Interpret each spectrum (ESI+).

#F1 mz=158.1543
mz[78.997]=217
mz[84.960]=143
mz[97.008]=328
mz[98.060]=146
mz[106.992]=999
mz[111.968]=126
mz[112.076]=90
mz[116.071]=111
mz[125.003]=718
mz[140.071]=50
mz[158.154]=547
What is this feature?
Best ion formula, uncertain: C9H20NO+. This spectrum alone may not be enough to confirm it. Much of the strong signal is not assigned to this ion. It comes off at 0.6 min.

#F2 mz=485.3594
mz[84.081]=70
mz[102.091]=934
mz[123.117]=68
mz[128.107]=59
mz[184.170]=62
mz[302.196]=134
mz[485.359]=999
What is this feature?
[M+H]+ of C26H48N2O6, probably CC1(C)CC(OC(=O)CCC(=O)OC2CC(C)(C)N(CCO)C(C)(C)C2)CC(C)(C)N1CCO. Class: Piperidines. It comes off at 2.0 min.
Assigned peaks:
- 485.359 precursor
- 302.196 C15H28NO5+ (*OC(=O)CCC(=O)OC1CC(C)(C)N(CCO)C(C)(C)C1)
- 184.170 C11H22NO+ (*C1CC(C)(C)N(CCO)C(C)(C)C1)
- 128.107 C7H14NO+
- 123.117 C9H15+
- 102.091 C5H12NO+
- 84.081 C5H10N+ tetrahydropyridinium (piperidine type)
Ranked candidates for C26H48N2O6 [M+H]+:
- CC1(C)CC(OC(=O)CCC(=O)OC2CC(C)(C)N(CCO)C(C)(C)C2)CC(C)(C)N1CCO, p=0.72
- CCON1C(C)(C)CC(OC(=O)CCC(=O)OC2CC(C)(C)N(OCC)C(C)(C)C2)CC1(C)C, p=0.04
- not listed, p=0.24

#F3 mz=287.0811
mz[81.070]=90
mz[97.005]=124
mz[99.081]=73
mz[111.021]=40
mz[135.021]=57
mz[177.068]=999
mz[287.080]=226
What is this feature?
[M+H]+ of C9H20O6P2, probably CCC1(COP(C)(=O)OC)COP(C)(=O)OC1. It comes off at 2.1 min.
Assigned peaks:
- 287.080 precursor
- 177.068 C7H14O3P+ (*CC1(CC)COP(C)(=O)OC1)
- 135.021 C4H8O3P+
- 111.021 C2H8O3P+
- 99.081 C6H11O+
- 97.005 CH6O3P+
- 81.070 C6H9+
Ranked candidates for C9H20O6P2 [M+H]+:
- CCC1(COP(C)(=O)OC)COP(C)(=O)OC1, p=0.78
- not listed, p=0.22

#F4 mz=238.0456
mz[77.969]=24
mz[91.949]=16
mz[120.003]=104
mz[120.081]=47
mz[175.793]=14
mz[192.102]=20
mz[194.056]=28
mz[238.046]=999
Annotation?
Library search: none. Formula: undetermined. Precursor loses CO2 to 194.056. It comes off at 2.2 min.

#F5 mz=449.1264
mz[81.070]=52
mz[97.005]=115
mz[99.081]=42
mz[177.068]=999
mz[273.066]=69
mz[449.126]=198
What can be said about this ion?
Tentatively CCC1(COP(C)(=O)OCC2(CC)COP(C)(=O)OC2)COP(C)(=O)OC1 (C15H31O9P3, [M+H]+). Class: Organic phosphonic acids and derivatives. It comes off at 2.3 min.
Assigned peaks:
- 449.126 precursor
- 273.066 C8H19O6P2+
- 177.068 C7H14O3P+
- 99.081 C6H11O+
- 97.005 CH6O3P+
- 81.070 C6H9+
Ranked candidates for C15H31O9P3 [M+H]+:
- CCC1(COP(C)(=O)OCC2(CC)COP(C)(=O)OC2)COP(C)(=O)OC1, p=0.68
- not listed, p=0.32

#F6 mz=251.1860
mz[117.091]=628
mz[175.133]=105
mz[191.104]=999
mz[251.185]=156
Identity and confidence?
C12H27O5+; most likely C12H26O5 as [M+H]+. No structure assigned. Much of the strong signal is not assigned to this ion. It comes off at 2.3 min.

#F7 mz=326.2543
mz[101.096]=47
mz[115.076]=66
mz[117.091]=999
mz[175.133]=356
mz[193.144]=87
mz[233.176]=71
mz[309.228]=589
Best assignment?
Tentatively PPG (5), CC(O)COC(C)COC(C)COC(C)COC(C)CO or a related isomer (C15H32O6, [M+NH4]+). Class: Organooxygen compounds. It comes off at 2.6 min.
Assigned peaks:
- 309.228 C15H33O6+
- 193.144 C9H21O4+
- 175.133 C9H19O3+
- 117.091 C6H13O2+
- 115.076 C6H11O2+
- 101.096 C6H13O+
Ranked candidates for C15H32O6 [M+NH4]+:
- PPG (5), CC(O)COC(C)COC(C)COC(C)COC(C)CO, p=0.33
- OCCCOCCCOCCCOCCCOCCCO, p=0.22
- CC(O)COCC(C)OCC(C)OCC(C)OCC(C)O (in silico), p=0.06
- CC(O)COC(C)COCC(C)OCC(C)OCC(C)O, p=0.04
- CC(O)COCC(C)OC(C)COCC(C)OC(C)CO, p=0.03
- not listed, p=0.32

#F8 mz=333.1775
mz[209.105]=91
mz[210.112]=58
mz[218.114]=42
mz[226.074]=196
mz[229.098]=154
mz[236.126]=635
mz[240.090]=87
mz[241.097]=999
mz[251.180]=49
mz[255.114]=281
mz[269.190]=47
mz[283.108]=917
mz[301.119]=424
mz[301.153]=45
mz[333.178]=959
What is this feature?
C16H26N2NaO4+; most likely C16H26N2O4 as [M+Na]+. No structure assigned. Much of the strong signal is not assigned to this ion. It comes off at 2.8 min.

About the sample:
Organism: Mus musculus
Instrument: Q Exactive
Sample metadata: material: feces
Study: IHCair BSH mouse fecal QE
Keywords: mouse, fecal, hypoxia, bile salt hydrolase, bile
Accession: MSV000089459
